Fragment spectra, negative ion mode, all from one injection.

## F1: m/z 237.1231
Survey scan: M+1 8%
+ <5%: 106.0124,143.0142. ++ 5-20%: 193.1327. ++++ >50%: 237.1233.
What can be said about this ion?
Composition C12H17N2O3-; not identified further. A better scan would help confirm this. Retention time: 1103 s. Collision energy 35.

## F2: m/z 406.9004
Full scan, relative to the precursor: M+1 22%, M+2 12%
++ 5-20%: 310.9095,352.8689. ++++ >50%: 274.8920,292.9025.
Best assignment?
Reads as inorganic or metal-containing ion. Confidence 0.80. Retention time: 1083 s. Collision energy 35.

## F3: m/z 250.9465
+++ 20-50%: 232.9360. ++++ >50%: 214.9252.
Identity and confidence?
Reads as inorganic or metal-containing ion. Confidence 0.80. Retention time: 1067 s. Collision energy 35.

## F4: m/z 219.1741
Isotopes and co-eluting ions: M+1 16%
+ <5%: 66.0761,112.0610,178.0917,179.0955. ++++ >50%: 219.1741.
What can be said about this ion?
Ion formula probably C15H23O-. Retention time: 1027 s. Collision energy 35.

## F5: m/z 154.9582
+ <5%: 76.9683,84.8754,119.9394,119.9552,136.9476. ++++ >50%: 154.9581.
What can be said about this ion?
Reads as inorganic or metal-containing ion. Confidence 0.65. Retention time: 1063 s. Collision energy 35.

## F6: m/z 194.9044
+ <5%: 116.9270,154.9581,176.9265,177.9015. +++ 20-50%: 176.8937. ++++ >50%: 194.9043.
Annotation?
Reads as inorganic or metal-containing ion. Confidence 0.80. Retention time: 1040 s. Collision energy 35.

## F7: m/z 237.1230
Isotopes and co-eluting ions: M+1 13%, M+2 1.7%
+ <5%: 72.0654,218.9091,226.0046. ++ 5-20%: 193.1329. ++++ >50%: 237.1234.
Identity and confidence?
Composition C12H17N2O3-; not identified further. A better scan would help confirm this. Retention time: 1050 s. Collision energy 35.

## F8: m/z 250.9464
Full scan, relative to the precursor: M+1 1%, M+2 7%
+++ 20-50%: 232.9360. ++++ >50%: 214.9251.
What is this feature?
Reads as inorganic or metal-containing ion. Confidence 0.80. Retention time: 1096 s. Collision energy 35.

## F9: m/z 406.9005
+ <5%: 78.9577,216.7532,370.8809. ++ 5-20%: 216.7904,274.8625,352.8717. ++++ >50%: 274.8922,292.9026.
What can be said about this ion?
Reads as inorganic or metal-containing ion. Confidence 0.80. Retention time: 1030 s. Collision energy 35.

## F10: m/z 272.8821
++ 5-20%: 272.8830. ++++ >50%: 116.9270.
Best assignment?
Reads as inorganic or metal-containing ion. Confidence 0.65. Retention time: 1030 s. Collision energy 35.

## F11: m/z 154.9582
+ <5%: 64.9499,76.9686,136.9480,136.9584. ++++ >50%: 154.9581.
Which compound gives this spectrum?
Reads as inorganic or metal-containing ion. Confidence 0.80. Retention time: 1037 s. Collision energy 35.

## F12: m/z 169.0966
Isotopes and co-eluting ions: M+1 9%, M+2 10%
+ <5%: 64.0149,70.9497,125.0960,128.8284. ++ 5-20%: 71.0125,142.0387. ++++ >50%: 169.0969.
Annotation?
Composition C8H13N2O2-; not identified further. A better scan would help confirm this. Retention time: 1096 s. Collision energy 35.

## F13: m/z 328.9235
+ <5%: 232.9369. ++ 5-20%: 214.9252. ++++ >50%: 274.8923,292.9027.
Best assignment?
Reads as inorganic or metal-containing ion. Confidence 0.80. Retention time: 1050 s. Collision energy 35.

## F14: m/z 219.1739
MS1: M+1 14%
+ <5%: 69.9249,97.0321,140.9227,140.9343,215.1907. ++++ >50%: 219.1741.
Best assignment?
Ion formula probably C15H23O-. Retention time: 1112 s. Collision energy 35.

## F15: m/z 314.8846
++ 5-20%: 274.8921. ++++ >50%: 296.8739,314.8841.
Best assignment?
Reads as inorganic or metal-containing ion. Confidence 0.65. Retention time: 1099 s. Collision energy 35.

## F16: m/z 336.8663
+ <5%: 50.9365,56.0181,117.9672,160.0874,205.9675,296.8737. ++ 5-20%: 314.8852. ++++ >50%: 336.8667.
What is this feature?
Reads as inorganic or metal-containing ion. Confidence 0.65. Retention time: 1077 s. Collision energy 35.

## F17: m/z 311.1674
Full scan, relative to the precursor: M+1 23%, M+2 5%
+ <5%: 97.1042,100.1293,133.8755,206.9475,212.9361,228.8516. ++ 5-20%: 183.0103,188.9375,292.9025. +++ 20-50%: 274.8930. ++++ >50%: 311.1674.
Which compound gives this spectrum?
Likely formula C17H28O3S ([M-H]-, ion C17H27O3S-). Retention time: 1099 s. Collision energy 35.

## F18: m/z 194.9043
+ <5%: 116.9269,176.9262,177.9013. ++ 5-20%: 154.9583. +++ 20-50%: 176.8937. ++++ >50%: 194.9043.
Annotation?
Reads as inorganic or metal-containing ion. Confidence 0.80. Retention time: 1093 s. Collision energy 35.

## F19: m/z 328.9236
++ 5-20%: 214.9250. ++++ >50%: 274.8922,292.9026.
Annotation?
Reads as inorganic or metal-containing ion. Confidence 0.80. Retention time: 1102 s. Collision energy 35.

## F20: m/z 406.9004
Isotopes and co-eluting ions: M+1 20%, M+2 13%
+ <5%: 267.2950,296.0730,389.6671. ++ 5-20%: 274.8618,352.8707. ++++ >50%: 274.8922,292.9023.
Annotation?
Reads as inorganic or metal-containing ion. Confidence 0.80. Retention time: 1054 s. Collision energy 35.

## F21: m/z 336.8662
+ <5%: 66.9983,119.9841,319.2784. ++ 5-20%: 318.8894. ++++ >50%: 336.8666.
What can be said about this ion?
Reads as inorganic or metal-containing ion. A better scan would help confirm this. Confidence 0.78. Retention time: 1103 s. Collision energy 35.

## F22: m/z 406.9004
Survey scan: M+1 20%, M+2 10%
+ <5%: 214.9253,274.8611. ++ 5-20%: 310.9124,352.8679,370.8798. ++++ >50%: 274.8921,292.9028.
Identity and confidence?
Reads as inorganic or metal-containing ion. Confidence 0.80. Retention time: 1109 s. Collision energy 35.

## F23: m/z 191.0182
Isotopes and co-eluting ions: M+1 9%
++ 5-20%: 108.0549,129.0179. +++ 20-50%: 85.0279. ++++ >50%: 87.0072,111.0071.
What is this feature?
Composition C6H7O7-; not identified further. A better scan would help confirm this. Some main peaks are unassigned, so the spectrum may be mixed. Retention time: 1096 s. Collision energy 35.

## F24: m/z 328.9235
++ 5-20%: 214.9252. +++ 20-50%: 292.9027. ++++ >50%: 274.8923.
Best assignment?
Reads as inorganic or metal-containing ion. Confidence 0.80. Retention time: 1076 s. Collision energy 35.

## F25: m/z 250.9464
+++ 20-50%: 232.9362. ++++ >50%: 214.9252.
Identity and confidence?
Reads as inorganic or metal-containing ion. Confidence 0.80. Retention time: 1040 s. Collision energy 35.

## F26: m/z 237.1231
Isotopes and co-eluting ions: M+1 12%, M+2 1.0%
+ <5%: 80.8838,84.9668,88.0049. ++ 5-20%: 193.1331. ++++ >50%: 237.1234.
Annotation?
Ion formula probably C12H17N2O3-. A better scan would help confirm this. Retention time: 1077 s. Collision energy 35.

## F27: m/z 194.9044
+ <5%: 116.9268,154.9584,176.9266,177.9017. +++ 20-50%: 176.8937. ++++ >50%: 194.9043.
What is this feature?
Reads as inorganic or metal-containing ion. Confidence 0.80. Retention time: 1067 s. Collision energy 35.

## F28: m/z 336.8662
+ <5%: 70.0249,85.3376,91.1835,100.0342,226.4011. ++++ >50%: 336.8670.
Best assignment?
Reads as inorganic or metal-containing ion. A better scan would help confirm this. Confidence 0.78. Retention time: 1050 s. Collision energy 35.

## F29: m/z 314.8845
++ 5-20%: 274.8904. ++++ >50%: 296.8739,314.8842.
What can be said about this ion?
Reads as inorganic or metal-containing ion. Confidence 0.65. Retention time: 1070 s. Collision energy 35.

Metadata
Source: Mus musculus
Acquired on: Thermo Q Exactive Orbitrap
Run details: material: placenta; method: HILIC, polarity switching, 13C-glucose tracing; genotype: wild type; chromatography: HILIC; SeQuant ZIC-HILIC (150 x 2.1mm,5um)
Study: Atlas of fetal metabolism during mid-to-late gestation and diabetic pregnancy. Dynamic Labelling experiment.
